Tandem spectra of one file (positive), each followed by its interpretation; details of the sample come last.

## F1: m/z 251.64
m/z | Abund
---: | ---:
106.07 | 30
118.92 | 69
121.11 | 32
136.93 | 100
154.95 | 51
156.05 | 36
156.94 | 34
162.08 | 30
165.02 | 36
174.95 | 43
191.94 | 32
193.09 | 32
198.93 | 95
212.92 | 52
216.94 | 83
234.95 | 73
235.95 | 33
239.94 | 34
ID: Reads as inorganic or metal-containing ion. Estimated probability 0.65. Eluted at 6.6 min.

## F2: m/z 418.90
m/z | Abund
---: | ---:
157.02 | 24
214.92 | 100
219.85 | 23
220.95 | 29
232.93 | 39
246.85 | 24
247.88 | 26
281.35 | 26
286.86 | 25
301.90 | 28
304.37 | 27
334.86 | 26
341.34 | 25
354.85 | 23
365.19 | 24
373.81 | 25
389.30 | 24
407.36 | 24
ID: Reads as inorganic or metal-containing ion. Estimated probability 0.65. Eluted at 13.3 min.

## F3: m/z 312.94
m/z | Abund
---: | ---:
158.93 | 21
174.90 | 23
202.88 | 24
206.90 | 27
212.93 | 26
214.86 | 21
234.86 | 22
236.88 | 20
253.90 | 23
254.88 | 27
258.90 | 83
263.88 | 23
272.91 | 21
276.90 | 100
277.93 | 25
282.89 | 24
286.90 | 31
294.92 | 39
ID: Reads as inorganic or metal-containing ion. Estimated probability 0.65. Eluted at 13.5 min.

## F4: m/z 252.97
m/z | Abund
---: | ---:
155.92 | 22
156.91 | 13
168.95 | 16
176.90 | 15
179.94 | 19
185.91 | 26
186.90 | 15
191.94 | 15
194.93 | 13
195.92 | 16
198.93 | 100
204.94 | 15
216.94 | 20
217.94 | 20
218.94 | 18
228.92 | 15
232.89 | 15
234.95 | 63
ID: Reads as inorganic or metal-containing ion. Estimated probability 0.65. Eluted at 13.5 min.

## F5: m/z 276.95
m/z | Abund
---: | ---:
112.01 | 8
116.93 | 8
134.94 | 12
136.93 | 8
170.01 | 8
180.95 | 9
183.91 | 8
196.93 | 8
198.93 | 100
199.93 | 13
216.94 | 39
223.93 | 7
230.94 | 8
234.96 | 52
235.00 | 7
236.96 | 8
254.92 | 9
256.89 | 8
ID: Reads as inorganic or metal-containing ion. Estimated probability 0.65. Eluted at 5.1 min.

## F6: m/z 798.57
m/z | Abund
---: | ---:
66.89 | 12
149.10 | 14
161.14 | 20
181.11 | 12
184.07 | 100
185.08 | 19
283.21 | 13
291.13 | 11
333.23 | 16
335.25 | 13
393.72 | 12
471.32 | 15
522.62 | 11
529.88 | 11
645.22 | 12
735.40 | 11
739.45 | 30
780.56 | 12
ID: A weak lead: PC 36:4;O, C44H80NO9P, [M+H]+. Estimated probability 0.56. Eluted at 8.3 min.

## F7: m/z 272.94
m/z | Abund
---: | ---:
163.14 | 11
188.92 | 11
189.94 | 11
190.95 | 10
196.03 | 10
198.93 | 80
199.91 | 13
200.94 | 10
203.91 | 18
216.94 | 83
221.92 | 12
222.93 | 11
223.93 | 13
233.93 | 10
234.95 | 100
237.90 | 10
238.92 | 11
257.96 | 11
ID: Reads as inorganic or metal-containing ion. Estimated probability 0.65. Eluted at 13.6 min.

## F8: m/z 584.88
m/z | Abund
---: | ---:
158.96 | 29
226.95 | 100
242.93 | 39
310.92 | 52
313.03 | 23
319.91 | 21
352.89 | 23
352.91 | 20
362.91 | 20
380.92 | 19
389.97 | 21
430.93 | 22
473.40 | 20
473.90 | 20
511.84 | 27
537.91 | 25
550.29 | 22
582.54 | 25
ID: Reads as inorganic or metal-containing ion. Estimated probability 0.65. Eluted at 13.1 min.

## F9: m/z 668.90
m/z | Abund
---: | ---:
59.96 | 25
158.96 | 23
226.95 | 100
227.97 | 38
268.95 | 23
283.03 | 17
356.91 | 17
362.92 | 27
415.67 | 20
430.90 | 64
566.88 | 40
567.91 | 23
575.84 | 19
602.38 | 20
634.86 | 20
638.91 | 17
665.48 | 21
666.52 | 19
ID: Reads as inorganic or metal-containing ion. Estimated probability 0.65. Eluted at 13.2 min.

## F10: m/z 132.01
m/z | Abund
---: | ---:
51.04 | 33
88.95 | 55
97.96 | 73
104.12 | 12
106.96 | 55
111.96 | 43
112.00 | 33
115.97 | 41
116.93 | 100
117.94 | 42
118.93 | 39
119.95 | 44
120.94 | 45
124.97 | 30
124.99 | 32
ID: Reads as inorganic or metal-containing ion. Estimated probability 0.65. Eluted at 4.9 min.

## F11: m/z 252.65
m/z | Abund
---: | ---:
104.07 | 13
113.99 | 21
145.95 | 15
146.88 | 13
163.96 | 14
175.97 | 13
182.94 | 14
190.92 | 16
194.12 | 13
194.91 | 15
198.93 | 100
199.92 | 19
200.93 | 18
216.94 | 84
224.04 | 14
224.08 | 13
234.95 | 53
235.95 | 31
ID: Reads as inorganic or metal-containing ion. Estimated probability 0.65. Eluted at 4.7 min.

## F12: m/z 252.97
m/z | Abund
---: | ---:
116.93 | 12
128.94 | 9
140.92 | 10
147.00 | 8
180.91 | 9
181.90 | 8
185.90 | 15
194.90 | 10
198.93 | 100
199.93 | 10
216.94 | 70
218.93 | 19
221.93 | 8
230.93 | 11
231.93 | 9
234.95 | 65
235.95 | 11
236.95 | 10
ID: Reads as inorganic or metal-containing ion. Estimated probability 0.65. Eluted at 4.7 min.

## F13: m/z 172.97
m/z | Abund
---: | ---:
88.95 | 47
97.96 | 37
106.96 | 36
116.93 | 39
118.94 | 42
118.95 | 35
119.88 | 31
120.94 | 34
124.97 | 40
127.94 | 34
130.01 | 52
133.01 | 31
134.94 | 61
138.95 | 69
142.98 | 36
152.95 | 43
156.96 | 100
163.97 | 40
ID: Reads as inorganic or metal-containing ion. Estimated probability 0.65. Eluted at 4.8 min.

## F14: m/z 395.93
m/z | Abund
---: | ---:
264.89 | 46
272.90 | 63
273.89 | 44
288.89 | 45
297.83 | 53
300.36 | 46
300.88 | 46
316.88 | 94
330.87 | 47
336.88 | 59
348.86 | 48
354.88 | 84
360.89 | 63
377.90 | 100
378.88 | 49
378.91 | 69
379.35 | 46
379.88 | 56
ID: Reads as inorganic or metal-containing ion. Estimated probability 0.65. Eluted at 13.7 min.

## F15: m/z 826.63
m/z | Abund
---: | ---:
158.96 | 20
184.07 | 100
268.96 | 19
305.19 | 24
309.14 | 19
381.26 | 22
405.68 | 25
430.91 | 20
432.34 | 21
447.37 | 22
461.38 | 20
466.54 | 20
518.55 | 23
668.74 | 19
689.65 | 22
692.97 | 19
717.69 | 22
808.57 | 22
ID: Tentative composition C47H89NO8P+. Eluted at 9.8 min.

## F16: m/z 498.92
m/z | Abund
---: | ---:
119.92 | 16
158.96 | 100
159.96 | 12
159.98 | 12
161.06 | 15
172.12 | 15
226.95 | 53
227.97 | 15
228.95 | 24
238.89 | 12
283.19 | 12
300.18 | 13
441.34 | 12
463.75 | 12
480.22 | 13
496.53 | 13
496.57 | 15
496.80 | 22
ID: Reads as inorganic or metal-containing ion. Estimated probability 0.65. Eluted at 10.7 min.

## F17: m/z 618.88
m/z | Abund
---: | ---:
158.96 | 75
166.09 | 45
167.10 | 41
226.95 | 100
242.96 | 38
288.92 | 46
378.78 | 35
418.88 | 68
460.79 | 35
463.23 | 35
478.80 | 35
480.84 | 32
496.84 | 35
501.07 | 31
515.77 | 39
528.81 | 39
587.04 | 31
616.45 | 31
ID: Reads as inorganic or metal-containing ion. Estimated probability 0.65. Eluted at 13.2 min.

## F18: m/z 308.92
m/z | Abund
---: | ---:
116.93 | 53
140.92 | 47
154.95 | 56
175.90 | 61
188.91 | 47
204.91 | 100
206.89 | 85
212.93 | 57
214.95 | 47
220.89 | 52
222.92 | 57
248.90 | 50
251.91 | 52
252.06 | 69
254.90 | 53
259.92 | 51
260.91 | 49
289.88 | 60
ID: Reads as inorganic or metal-containing ion. Estimated probability 0.65. Eluted at 13.5 min.

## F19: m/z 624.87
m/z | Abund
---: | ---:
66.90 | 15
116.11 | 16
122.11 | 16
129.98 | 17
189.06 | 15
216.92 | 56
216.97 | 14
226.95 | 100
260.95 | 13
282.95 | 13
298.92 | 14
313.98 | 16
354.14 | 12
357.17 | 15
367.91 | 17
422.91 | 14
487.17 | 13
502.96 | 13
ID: Reads as inorganic or metal-containing ion. Estimated probability 0.65. Eluted at 13.1 min.

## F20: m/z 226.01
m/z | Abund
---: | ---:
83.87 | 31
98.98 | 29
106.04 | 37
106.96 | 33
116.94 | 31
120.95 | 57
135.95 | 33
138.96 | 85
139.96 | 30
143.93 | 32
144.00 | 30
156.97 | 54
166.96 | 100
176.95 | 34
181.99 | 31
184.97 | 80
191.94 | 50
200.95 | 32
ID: Reads as inorganic or metal-containing ion. Estimated probability 0.65. Eluted at 5.1 min.

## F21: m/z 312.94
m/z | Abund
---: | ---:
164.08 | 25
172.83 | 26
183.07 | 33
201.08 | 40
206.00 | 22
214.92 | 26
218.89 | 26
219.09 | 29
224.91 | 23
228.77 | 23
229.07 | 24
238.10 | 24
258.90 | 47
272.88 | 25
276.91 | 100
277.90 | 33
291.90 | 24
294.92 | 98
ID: Reads as inorganic or metal-containing ion. Estimated probability 0.65. Eluted at 4.9 min.

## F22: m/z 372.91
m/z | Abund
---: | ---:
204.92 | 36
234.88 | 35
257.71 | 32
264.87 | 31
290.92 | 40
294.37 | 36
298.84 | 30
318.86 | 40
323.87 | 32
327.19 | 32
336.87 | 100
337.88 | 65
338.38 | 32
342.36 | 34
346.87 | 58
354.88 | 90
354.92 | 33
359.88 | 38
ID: Reads as inorganic or metal-containing ion. Estimated probability 0.65. Eluted at 13.7 min.

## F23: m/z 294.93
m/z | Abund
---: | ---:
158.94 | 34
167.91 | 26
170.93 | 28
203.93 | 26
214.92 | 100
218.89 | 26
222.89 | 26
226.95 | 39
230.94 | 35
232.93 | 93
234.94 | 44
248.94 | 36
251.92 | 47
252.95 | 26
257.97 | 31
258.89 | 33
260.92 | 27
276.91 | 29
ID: Reads as inorganic or metal-containing ion. Estimated probability 0.65. Eluted at 13.6 min.

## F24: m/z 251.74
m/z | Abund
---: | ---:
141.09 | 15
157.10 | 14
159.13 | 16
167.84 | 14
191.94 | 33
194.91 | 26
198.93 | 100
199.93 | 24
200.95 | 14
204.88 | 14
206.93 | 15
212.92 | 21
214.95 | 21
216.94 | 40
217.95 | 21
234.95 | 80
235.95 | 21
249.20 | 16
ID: Reads as inorganic or metal-containing ion. Estimated probability 0.65. Eluted at 4.9 min.

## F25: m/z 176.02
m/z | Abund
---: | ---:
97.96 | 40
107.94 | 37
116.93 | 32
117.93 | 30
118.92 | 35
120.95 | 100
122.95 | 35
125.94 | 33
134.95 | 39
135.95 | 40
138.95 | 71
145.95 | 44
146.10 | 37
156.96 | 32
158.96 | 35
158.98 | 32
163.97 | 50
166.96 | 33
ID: Reads as inorganic or metal-containing ion. Estimated probability 0.65. Eluted at 13.4 min.

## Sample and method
Listed for the study as a whole: Acropora yongei, Pocillopora damicornis, Bryopsis, Halimeda
Mass spectrometer: maXis
This injection: method: maXis instrument
Project: coral-algae laboratory interaction experiments
Keywords: coral, algae
